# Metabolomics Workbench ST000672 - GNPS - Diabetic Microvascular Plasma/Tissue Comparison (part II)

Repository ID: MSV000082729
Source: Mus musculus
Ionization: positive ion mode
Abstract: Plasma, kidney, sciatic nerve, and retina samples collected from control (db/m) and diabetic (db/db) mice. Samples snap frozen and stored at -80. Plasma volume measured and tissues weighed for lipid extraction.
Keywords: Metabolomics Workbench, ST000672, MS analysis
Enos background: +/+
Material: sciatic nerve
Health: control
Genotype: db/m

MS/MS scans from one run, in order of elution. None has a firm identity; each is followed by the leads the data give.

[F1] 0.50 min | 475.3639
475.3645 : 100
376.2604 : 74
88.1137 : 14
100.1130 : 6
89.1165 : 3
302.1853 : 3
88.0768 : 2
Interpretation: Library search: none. Ranked ion formulas (unconfirmed): C27H47N4O3+ 0.22. By mass alone: 100.1130 C6H14N+.

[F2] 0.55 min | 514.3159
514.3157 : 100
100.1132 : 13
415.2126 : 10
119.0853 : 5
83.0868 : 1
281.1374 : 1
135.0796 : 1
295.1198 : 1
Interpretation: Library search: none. Ranked ion formulas (unconfirmed): C30H44NO6+ 0.72. If C30H44NO6+: fragments: 415.2126 C24H31O6+, 295.1198 C15H19O6+, 281.1374 C15H21O5+, 119.0853 C9H11+, 100.1132 C6H14N+.

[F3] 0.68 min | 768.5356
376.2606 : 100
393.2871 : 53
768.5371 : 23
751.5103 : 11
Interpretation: Ion formula probably C42H70N7O6+. Another ion of the same compound would help confirm this. Estimated probability 0.65.
Annotated peaks: 376.2606 C21H34N3O3+; 393.2871 C21H37N4O3+; 751.5103 C42H67N6O6+ (NH3 lost); 768.5371 precursor

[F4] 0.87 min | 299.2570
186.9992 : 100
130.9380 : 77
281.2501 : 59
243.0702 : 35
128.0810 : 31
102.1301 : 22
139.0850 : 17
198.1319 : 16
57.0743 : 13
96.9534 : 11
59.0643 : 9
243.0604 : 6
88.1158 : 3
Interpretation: Ion formula C18H35O3+; adduct and structure open. A better scan would help confirm this.

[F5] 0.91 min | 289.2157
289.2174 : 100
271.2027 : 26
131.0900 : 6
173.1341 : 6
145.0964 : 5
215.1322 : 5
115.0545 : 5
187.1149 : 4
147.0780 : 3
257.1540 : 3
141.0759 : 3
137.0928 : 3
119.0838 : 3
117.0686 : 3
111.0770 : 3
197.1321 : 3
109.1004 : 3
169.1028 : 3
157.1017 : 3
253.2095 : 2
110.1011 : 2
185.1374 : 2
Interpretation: Ion formula C19H29O2+; adduct and structure open. A better scan would help confirm this.

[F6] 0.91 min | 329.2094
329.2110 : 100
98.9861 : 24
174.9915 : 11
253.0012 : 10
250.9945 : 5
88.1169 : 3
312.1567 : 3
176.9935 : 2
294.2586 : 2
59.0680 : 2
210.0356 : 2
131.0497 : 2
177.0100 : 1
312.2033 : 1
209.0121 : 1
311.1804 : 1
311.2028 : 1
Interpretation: Ion formula C19H30NaO3+; adduct and structure open. Another ion of the same compound would help confirm this.

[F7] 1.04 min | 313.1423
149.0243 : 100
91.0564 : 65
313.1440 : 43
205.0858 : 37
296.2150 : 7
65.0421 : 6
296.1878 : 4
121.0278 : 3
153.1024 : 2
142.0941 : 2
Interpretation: [M+H]+ of C19H20O4; probably Benzyl butyl phthalate, CCCCOC(=O)c1ccccc1C(=O)OCc1ccccc1 or a near isomer. A better scan would help confirm this. Estimated probability 0.79.
Possible structures for C19H20O4 [M+H]+ (probability): Benzyl butyl phthalate, CCCCOC(=O)c1ccccc1C(=O)OCc1ccccc1 (0.79); none of these (0.21)
Annotated peaks: 149.0243 C8H5O3+; 205.0858 C12H13O3+; 313.1440 precursor

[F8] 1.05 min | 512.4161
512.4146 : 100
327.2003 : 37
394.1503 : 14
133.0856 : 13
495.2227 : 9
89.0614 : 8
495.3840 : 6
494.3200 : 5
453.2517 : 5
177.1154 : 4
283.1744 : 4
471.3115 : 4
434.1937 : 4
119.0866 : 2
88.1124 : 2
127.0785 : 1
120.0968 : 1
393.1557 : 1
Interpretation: C26H58NO8+; most likely C26H54O8 as [M+NH4]+. No structure assigned. Estimated probability 0.87.
Possible structures for C26H54O8 [M+NH4]+ (probability): Dodecylheptaglycol, CCCCCCCCCCCCOCCOCCOCCOCCOCCOCCOCCO (0.38); CCCCCCCCCCC(C)OCCOCCOCCOCCOCCOCCOCCO (in silico) (0.05); none of these (0.57)
Annotated peaks: 119.0866 C9H11+; 133.0856 C6H13O3+; 177.1154 C11H15NO+•; 283.1744 C12H27O7+; 327.2003 C14H31O8+; 512.4146 precursor

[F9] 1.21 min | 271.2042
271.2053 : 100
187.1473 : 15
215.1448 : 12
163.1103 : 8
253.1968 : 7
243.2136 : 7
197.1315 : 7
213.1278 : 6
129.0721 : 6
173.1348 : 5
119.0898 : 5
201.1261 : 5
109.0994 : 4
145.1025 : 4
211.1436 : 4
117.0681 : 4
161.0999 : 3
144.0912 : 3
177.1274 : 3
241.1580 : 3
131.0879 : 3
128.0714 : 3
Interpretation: Ion formula probably C19H27O+. Another ion of the same compound would help confirm this.

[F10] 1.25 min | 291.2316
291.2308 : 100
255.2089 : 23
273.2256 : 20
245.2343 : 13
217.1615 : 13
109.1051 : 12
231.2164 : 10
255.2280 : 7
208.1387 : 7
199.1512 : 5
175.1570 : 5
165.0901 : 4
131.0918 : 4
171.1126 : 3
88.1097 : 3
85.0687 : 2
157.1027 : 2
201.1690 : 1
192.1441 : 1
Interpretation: Ion formula probably C19H31O2+.

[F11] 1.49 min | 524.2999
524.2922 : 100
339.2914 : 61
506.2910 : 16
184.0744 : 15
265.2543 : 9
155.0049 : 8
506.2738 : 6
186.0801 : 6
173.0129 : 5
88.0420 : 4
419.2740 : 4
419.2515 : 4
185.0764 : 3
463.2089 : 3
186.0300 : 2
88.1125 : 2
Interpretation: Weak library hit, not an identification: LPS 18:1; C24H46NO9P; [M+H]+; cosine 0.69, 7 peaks. Formula: undetermined. Neutral losses: H2O to 506.2910.

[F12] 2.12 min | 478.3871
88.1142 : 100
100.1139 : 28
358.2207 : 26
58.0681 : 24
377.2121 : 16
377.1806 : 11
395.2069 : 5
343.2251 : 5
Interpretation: Ion formula probably C29H52NO4+. A better scan would help confirm this.

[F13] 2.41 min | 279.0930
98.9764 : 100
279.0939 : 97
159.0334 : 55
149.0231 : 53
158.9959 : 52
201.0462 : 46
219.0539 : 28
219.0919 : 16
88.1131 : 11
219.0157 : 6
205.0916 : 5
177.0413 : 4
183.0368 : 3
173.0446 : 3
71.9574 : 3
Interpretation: Ion formula C18H16OP+; adduct and structure open. Some main peaks are unassigned, so the spectrum may be mixed.

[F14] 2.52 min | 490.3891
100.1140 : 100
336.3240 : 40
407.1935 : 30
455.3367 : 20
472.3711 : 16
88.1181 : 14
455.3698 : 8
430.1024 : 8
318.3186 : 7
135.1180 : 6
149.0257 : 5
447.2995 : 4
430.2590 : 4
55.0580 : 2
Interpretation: Ion formula probably C30H52NO4+. A better scan would help confirm this.

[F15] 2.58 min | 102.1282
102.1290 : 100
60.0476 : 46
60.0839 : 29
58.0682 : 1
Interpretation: Ion formula probably C6H16N+.

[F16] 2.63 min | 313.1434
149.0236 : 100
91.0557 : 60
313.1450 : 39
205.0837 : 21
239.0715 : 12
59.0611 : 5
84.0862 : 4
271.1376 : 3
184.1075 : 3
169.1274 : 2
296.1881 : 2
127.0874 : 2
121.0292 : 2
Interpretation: [M+H]+ of C19H20O4; probably Benzyl butyl phthalate, CCCCOC(=O)c1ccccc1C(=O)OCc1ccccc1 or a near isomer. A better scan would help confirm this. Estimated probability 0.78.
Possible structures for C19H20O4 [M+H]+ (probability): Benzyl butyl phthalate, CCCCOC(=O)c1ccccc1C(=O)OCc1ccccc1 (0.78); none of these (0.22)
Annotated peaks: 149.0236 C8H5O3+; 239.0715 C15H11O3+ (C4H10O lost); 313.1450 precursor

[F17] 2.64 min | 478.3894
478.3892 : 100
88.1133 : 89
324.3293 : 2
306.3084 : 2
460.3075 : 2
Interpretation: Ion formula probably C29H52NO4+. Estimated probability 0.87.
Annotated peaks: 88.1133 C5H14N+; 478.3892 precursor

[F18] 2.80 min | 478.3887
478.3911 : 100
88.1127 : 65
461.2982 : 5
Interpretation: Ion formula probably C29H52NO4+. Estimated probability 0.90.
Annotated peaks: 88.1127 C5H14N+; 478.3911 precursor

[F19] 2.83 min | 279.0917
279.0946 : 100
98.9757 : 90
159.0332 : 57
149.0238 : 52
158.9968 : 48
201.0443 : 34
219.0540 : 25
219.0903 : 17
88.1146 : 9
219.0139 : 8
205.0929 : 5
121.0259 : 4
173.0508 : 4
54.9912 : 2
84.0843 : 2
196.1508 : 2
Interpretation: Ion formula probably C18H16OP+. The call may need more than this one scan. Some main peaks are unassigned, so the spectrum may be mixed.

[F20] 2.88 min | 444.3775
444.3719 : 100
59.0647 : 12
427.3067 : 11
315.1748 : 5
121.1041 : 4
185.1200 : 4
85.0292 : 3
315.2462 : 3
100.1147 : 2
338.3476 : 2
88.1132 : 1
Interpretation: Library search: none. Formula: undetermined. By mass alone: 88.1132 C5H14N+, 85.0292 C4H5O2+.

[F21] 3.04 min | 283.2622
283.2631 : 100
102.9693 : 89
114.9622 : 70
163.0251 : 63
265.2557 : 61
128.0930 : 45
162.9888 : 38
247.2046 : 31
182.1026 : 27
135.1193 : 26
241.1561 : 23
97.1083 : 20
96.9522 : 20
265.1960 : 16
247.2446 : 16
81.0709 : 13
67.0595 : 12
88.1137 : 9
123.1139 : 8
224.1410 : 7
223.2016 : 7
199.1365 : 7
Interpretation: Ion formula probably C18H35O2+.

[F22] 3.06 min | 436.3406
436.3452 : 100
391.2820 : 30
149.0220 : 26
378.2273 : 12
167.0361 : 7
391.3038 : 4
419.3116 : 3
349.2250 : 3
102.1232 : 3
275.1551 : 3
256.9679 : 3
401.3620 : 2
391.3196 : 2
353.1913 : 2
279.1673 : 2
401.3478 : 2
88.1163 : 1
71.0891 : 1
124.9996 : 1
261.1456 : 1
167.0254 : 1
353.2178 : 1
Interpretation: Ion formula probably C26H46NO4+. A better scan would help confirm this.
